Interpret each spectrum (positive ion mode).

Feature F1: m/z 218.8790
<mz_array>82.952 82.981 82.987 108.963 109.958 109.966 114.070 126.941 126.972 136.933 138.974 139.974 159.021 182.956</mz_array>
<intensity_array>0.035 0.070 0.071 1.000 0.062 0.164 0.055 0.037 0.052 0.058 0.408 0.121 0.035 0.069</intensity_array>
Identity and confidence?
Likely inorganic or metal-containing ion. It comes off at 0.4 min.

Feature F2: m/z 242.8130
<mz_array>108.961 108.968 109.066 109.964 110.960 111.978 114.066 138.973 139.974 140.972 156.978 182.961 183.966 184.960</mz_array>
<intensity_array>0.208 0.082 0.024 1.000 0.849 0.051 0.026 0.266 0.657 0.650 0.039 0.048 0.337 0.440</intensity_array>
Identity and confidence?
Likely inorganic or metal-containing ion. It comes off at 0.4 min.

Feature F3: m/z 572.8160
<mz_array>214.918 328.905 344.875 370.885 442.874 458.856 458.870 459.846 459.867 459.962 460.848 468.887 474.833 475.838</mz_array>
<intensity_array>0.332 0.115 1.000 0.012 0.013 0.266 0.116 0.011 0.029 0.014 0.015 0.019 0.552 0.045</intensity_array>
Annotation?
Likely inorganic or metal-containing ion. It comes off at 0.4 min.

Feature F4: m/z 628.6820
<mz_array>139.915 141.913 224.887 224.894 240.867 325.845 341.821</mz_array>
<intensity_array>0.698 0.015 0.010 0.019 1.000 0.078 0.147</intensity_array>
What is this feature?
Likely inorganic or metal-containing ion. It comes off at 0.4 min.

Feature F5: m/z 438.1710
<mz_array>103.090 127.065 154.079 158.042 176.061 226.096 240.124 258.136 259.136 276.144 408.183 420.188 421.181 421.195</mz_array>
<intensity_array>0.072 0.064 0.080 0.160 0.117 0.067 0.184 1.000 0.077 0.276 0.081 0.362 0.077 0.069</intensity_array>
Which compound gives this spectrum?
[M+H]+ of C21H23N7O2S; best candidate, uncertain: Pazopanib, Cc1ccc(Nc2nccc(N(C)c3ccc4c(C)n(C)nc4c3)n2)cc1S(N)(=O)=O. It comes off at 2.2 min.
Peaks: 226.096: C13H12N3O+
Chance of each structure for C21H23N7O2S [M+H]+: Pazopanib, Cc1ccc(Nc2nccc(N(C)c3ccc4c(C)n(C)nc4c3)n2)cc1S(N)(=O)=O: 0.62; none of these: 0.38

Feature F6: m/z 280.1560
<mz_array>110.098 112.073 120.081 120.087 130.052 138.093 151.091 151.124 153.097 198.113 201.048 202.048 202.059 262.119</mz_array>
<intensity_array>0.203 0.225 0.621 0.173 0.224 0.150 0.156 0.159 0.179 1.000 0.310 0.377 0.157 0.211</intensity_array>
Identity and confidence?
Best ion formula, uncertain: C15H22NO4+. It comes off at 2.7 min.

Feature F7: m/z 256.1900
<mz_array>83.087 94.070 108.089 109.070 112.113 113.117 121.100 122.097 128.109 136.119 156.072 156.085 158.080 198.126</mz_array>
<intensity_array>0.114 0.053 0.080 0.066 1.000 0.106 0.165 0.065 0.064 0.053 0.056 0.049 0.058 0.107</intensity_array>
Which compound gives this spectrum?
Best ion formula, uncertain: C14H26NO3+. A better scan would help confirm this. It comes off at 3.7 min.
Peaks: 158.080: C7H12NO3+ loss of C7H14; 122.097: C8H12N+; 121.100: C9H13+; 112.113: C7H14N+

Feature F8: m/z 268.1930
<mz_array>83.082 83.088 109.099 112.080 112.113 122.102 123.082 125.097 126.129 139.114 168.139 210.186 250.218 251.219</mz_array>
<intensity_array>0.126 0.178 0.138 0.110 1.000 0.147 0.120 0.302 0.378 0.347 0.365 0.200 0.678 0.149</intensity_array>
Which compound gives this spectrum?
Best ion formula, uncertain: C15H26NO3+. It comes off at 3.9 min.
Peaks: 210.186: C13H24NO+ loss of C2H2O2; 168.139: C10H18NO+; 126.129: C8H16N+; 125.097: C8H13O+; 112.113: C7H14N+

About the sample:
Source given for the study: cover crops
Preparation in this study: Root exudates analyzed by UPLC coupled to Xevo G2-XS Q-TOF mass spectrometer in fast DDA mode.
Run details: material: root exudate
Data set: CoverCrop RootExudates LCMS/MS DDA
Accession: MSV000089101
